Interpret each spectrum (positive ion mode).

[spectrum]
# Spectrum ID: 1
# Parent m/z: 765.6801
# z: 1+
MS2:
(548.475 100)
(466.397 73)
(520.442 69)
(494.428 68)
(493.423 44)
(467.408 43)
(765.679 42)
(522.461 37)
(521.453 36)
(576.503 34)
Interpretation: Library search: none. Formula: undetermined. Retention 2784 s.

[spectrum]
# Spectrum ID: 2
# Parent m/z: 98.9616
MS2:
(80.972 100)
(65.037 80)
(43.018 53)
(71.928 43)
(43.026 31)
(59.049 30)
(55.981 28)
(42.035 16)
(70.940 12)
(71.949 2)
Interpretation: Likely inorganic or metal-containing ion. A better scan would help confirm this. Retention 2798 s.

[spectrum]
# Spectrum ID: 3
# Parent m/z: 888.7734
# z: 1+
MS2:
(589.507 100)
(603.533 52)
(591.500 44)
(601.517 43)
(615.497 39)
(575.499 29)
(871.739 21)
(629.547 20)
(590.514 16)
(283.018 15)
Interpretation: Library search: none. Formula: undetermined. Retention 2805 s.

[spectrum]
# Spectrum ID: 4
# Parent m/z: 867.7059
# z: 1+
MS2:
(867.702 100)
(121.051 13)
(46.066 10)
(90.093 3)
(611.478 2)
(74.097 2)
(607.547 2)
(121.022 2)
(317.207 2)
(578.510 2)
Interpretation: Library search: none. Formula: undetermined. Fragments with one fitting formula: 74.097 C4H12N+, 46.066 C2H8N+. Retention 2806 s.

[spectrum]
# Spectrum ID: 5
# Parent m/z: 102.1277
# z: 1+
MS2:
(58.065 100) <C3H8N+ (C3H8 lost)>
(102.128 63) <C6H16N+ precursor>
(46.065 54) <C2H8N+ (C4H8 lost)>
(74.096 51) <C4H12N+ (C2H4 lost)>
(41.038 15) <C3H5+ (C3H11N lost)>
(72.081 14) <C4H10N+ (C2H6 lost)>
(44.050 8) <C2H6N+ (C4H10 lost)>
(57.069 4) <C4H9+ (C2H7N lost)>
(84.937 3)
(73.936 3)
Interpretation: [M+H]+ of C6H15N, probably Triethylamine, CCN(CC)CC. Likely class: Organonitrogen compounds. Retention 2811 s.
Chance of each structure for C6H15N [M+H]+: Triethylamine, CCN(CC)CC, p=0.80 | something else, p=0.20

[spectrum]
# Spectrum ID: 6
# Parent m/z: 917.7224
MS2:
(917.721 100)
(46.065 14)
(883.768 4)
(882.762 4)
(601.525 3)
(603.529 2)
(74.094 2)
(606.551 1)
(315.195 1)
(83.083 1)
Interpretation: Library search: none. Formula: undetermined. Fragments with one fitting formula: 46.065 C2H8N+. Retention 2815 s.

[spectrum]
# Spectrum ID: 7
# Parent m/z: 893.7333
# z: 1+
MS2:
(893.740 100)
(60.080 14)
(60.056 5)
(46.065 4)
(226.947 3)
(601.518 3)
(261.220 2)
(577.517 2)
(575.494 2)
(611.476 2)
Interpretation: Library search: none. Formula: undetermined. Fragments with one fitting formula: 60.080 C3H10N+, 46.065 C2H8N+. Retention 2824 s.

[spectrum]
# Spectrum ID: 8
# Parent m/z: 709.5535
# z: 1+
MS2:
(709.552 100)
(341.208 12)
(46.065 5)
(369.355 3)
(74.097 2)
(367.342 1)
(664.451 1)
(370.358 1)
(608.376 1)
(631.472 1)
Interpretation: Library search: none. Formula: undetermined. Fragments with one fitting formula: 74.097 C4H12N+, 46.065 C2H8N+. Retention 2827 s.

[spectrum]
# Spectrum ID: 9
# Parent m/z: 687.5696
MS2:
(369.350 100)
(687.559 16) <C45H76NaO3+ precursor>
(319.227 13) <C20H31O3+>
(370.355 11)
(147.116 8) <C11H15+>
(135.115 8)
(243.209 7)
(161.129 7)
(99.081 6) <C6H11O+>
(301.217 6) <C20H29O2+>
Interpretation: Tentative composition C45H76NaO3+. This spectrum alone may not be enough to confirm it. Retention 2830 s.

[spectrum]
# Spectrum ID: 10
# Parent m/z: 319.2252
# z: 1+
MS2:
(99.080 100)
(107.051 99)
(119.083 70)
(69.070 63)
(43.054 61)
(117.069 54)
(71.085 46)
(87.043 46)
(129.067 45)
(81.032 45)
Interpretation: A weak lead: FA 20:5;O, C20H30O3, [M+H]+. Much of the strong signal is not assigned to this ion. Retention 2839 s.

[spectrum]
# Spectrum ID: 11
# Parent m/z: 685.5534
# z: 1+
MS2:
(685.552 100) <C45H74NaO3+ precursor>
(317.207 10) <C18H30NaO3+>
(46.065 3)
(318.212 3)
(73.047 1)
(369.351 1) <C27H45+>
(355.073 1)
(533.345 1)
(669.169 1)
(671.042 1)
Interpretation: Likely the lipid CE 18:3;O (C45H74O3, [M+Na]+). Retention 2841 s.

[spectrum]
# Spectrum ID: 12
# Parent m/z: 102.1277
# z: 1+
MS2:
(58.065 100) <C3H8N+ (C3H8 lost)>
(74.097 57) <C4H12N+ (C2H4 lost)>
(46.065 56) <C2H8N+ (C4H8 lost)>
(102.127 43) <C6H16N+ precursor>
(41.039 12) <C3H5+ (C3H11N lost)>
(44.050 9) <C2H6N+ (C4H10 lost)>
(72.081 8) <C4H10N+ (C2H6 lost)>
(68.047 4)
(57.069 4)
(46.029 3)
Interpretation: [M+H]+ of C6H15N, probably Triethylamine, CCN(CC)CC. Likely class: Organonitrogen compounds. Retention 2842 s.
Chance of each structure for C6H15N [M+H]+: Triethylamine, CCN(CC)CC, p=0.80 | something else, p=0.20

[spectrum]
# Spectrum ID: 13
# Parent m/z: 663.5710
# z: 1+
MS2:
(369.350 100) <C27H45+>
(277.215 28) <C18H29O2+>
(295.225 16) <C18H31O3+>
(161.132 5) <C12H17+>
(370.353 5)
(175.147 5) <C13H19+>
(243.211 5) <C18H27+>
(67.055 3)
(69.069 3)
(81.070 3)
Interpretation: Ion C45H75O3+, likely [M+H]+ of C45H74O3; structure open. Retention 2849 s.
Chance of each structure for C45H74O3 [M+H]+: CCCCCc1oc(CCCCCCC(=O)OC2CCC3(C)C(=CCC4C3CCC3(C)C(C(C)CCCC(C)C)CCC43)C2)c(C)c1C, p=0.14 | something else, p=0.86

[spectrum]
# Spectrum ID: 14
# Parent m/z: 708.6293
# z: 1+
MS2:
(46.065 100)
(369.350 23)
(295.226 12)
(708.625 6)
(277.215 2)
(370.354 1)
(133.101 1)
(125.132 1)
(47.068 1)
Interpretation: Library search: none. Ranked ion formulas (unconfirmed): C47H82NO3+ 0.75. Under C47H82NO3+: fragment formulas: 369.350 C27H45+, 295.226 C18H31O3+. Retention 2850 s.

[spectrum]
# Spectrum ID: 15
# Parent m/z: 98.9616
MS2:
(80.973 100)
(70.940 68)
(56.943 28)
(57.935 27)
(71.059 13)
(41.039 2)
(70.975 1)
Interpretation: Likely inorganic or metal-containing ion. Retention 2852 s.

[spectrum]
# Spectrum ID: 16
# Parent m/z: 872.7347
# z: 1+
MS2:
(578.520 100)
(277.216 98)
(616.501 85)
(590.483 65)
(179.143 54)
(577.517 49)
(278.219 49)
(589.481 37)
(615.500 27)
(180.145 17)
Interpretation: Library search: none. Formula: undetermined. Retention 2860 s.

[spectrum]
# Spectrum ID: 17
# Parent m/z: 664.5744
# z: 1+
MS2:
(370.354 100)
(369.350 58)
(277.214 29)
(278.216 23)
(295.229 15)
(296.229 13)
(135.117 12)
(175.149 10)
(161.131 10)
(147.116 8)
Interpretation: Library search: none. Formula: undetermined. Fragments with one fitting formula: 147.116 C11H15+, 135.117 C10H15+. Retention 2861 s.

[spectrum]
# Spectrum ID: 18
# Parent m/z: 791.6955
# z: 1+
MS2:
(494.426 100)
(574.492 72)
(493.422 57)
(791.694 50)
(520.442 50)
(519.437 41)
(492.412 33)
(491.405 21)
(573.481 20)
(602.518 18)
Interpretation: Ion formula C49H92NO6+; adduct and structure open. What was isolated is the M+1 isotope of that ion. Retention 2870 s.

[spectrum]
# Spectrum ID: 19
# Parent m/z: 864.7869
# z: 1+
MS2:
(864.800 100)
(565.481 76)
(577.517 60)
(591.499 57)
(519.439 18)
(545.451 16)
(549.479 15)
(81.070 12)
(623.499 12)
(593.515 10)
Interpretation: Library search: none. Formula: undetermined. Fragments with one fitting formula: 81.070 C6H9+. Retention 2872 s.

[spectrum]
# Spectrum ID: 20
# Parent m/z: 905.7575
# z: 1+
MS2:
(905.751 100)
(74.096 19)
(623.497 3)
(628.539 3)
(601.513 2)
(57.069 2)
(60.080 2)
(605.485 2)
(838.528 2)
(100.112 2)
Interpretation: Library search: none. Formula: undetermined. Fragments with one fitting formula: 100.112 C6H14N+, 74.096 C4H12N+, 57.069 C4H9+. Retention 2874 s.

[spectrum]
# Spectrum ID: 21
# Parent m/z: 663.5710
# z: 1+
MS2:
(369.351 100) <C27H45+>
(277.216 29) <C18H29O2+>
(295.225 15) <C18H31O3+>
(370.353 9)
(161.132 7) <C12H17+>
(179.143 6) <C12H19O+>
(135.117 5) <C10H15+>
(149.131 4)
(81.069 4)
(243.210 4)
Interpretation: Ion C45H75O3+, likely [M+H]+ of C45H74O3; structure open. Likely class: Steroids and steroid derivatives. Retention 2883 s.
Chance of each structure for C45H74O3 [M+H]+: CCCCCc1oc(CCCCCCC(=O)OC2CCC3(C)C(=CCC4C3CCC3(C)C(C(C)CCCC(C)C)CCC43)C2)c(C)c1C, p=0.14 | something else, p=0.86

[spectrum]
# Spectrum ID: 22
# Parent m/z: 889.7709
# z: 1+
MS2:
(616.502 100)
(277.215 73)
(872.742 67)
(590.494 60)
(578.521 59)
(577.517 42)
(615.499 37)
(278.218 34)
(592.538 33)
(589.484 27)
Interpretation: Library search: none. Formula: undetermined. Losses from the precursor: NH3 to 872.742. Retention 2887 s.

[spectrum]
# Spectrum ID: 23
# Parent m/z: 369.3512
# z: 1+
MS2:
(369.350 100) <C27H45+ precursor>
(147.116 97) <C11H15+>
(161.131 70)
(123.117 67) <C9H15+>
(109.100 39) <C8H13+>
(95.085 36) <C7H11+>
(175.147 23) <C13H19+>
(215.178 21) <C16H23+>
(149.131 21) <C11H17+>
(135.115 20)
Interpretation: [M+H-2H2O]+ of C27H48O2; a weak lead is 5-beta-cholestan-3-beta,6-beta-diol, CC(C)CCCC(C)C1CCC2C3CC(O)C4CC(O)CCC4(C)C3CCC12C or something close to it. Likely class: Steroids and steroid derivatives. Retention 2895 s.
Chance of each structure: Cholesterol, CC(C)CCCC(C)C1CCC2C3CC=C4CC(O)CCC4(C)C3CCC12C as [M+H-H2O]+, p=0.30 | 5-beta-cholestan-3-beta,6-beta-diol, CC(C)CCCC(C)C1CCC2C3CC(O)C4CC(O)CCC4(C)C3CCC12C as [M+H-2H2O]+, p=0.05 | something else, p=0.65

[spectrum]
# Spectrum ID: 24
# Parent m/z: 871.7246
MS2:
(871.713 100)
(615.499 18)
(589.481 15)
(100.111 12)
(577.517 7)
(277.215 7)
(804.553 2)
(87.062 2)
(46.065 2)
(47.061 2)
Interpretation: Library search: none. Formula: undetermined. Fragments with one fitting formula: 100.111 C6H14N+, 46.065 C2H8N+. Retention 2905 s.

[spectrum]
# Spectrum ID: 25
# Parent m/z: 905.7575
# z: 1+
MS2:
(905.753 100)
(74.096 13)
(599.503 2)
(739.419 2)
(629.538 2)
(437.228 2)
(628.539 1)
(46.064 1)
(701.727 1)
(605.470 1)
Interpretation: Tentative composition C59H101O6+. A better scan would help confirm this. Retention 2907 s.

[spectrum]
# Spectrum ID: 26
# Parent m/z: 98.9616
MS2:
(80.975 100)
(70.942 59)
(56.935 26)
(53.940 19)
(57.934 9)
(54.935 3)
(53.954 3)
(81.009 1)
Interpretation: Likely inorganic or metal-containing ion. Retention 2908 s.

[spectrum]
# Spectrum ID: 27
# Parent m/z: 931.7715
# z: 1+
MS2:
(931.769 100) <C56H103N2O8+ precursor>
(100.112 32) <C6H14N+>
(60.079 4)
(854.736 3)
(81.070 2) <C6H9+>
(105.853 2)
(649.513 2) <C38H69N2O6+>
(135.116 2) <C10H15+>
(185.075 2)
(60.055 2)
Interpretation: Tentative composition C56H103N2O8+. Retention 2920 s.

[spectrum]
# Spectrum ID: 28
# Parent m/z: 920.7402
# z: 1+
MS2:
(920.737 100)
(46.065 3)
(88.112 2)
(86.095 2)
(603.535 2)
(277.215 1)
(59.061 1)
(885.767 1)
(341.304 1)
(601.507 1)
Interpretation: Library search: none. Formula: undetermined. Fragments with one fitting formula: 88.112 C5H14N+, 59.061 C2H7N2+, 46.065 C2H8N+. Retention 2929 s.

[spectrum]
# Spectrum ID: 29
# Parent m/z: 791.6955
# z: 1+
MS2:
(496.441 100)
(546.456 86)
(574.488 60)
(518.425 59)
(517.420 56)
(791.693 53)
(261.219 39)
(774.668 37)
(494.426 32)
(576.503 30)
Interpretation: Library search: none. Formula: undetermined. Losses from the precursor: NH3 to 774.668. Retention 2930 s.

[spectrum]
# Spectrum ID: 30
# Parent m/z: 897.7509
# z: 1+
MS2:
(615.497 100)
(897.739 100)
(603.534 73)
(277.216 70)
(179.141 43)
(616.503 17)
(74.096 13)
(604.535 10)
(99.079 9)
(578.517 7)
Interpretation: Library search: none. Formula: undetermined. Fragments with one fitting formula: 74.096 C4H12N+. Retention 2941 s.

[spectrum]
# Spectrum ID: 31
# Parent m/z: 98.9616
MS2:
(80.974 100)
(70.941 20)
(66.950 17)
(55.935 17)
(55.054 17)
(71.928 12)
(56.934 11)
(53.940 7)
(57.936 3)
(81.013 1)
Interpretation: Likely inorganic or metal-containing ion. Retention 2943 s.

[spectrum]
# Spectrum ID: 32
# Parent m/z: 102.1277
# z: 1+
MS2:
(102.127 100) <C6H16N+ precursor>
(74.097 96) <C4H12N+ (C2H4 lost)>
(58.065 88) <C3H8N+ (C3H8 lost)>
(46.066 24) <C2H8N+ (C4H8 lost)>
(57.070 21) <C4H9+ (C2H7N lost)>
(72.081 17) <C4H10N+ (C2H6 lost)>
(59.073 15)
(44.050 13) <C2H6N+ (C4H10 lost)>
(41.039 13) <C3H5+ (C3H11N lost)>
(60.053 6)
Interpretation: [M+H]+ of C6H15N, probably Triethylamine, CCN(CC)CC. Likely class: Organonitrogen compounds. Retention 2945 s.
Chance of each structure for C6H15N [M+H]+: Triethylamine, CCN(CC)CC, p=0.79 | something else, p=0.21

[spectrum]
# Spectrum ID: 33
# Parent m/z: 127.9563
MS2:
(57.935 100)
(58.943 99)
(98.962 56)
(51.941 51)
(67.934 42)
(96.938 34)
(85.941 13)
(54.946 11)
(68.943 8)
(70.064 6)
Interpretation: Likely inorganic or metal-containing ion. Retention 2953 s.

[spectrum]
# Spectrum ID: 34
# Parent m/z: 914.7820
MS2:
(615.497 100) <C39H67O5+>
(603.532 59) <C39H71O4+>
(897.753 52) <C57H101O7+ (NH3 lost)>
(277.215 49) <C18H29O2+>
(616.498 20)
(898.756 14)
(604.536 10)
(125.096 5) <C8H13O+>
(135.117 4) <C10H15+>
(633.504 4) <C39H69O6+>
Interpretation: Tentative composition C57H104NO7+. Retention 2955 s.

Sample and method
Species: Homo sapiens
Instrument: 6545 Q-TOF LC/MS
Study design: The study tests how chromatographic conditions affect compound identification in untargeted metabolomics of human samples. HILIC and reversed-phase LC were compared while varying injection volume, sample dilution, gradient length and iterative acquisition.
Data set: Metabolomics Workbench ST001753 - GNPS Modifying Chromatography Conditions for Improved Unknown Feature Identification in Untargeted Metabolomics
